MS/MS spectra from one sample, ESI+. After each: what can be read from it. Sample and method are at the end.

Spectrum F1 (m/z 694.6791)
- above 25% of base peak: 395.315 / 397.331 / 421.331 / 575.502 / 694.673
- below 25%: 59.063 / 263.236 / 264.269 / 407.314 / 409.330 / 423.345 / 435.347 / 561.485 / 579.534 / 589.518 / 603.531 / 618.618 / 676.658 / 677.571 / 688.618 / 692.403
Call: Reads as inorganic or metal-containing ion. This scan alone may not settle the call. It comes off at 8.7 min.

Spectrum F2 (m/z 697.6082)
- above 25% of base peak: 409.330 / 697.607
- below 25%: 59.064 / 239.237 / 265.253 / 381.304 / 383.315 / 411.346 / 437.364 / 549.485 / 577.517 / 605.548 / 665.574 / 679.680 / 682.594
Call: Ion formula probably C41H81N2O6+. This ion alone may not settle the call. It comes off at 8.8 min.
Fragment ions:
- m/z 383.315 C23H43O4+
- m/z 409.330 C25H45O4+
- m/z 411.346 C25H47O4+
- m/z 437.364 C27H49O4+
- m/z 697.607 C41H81N2O6+ precursor

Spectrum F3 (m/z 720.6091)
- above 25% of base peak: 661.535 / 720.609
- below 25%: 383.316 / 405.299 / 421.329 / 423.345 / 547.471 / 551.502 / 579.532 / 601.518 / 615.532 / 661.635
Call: Ion formula probably C44H82NO6+. This scan alone may not settle the call. It comes off at 8.8 min.

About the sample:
Source: Rattus norvegicus
Preparation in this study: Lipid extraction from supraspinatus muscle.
Health: rotator cuff tear
Material: supraspinatus muscle
Setting: right shoulder
Time: 60 days after surgery
Dataset: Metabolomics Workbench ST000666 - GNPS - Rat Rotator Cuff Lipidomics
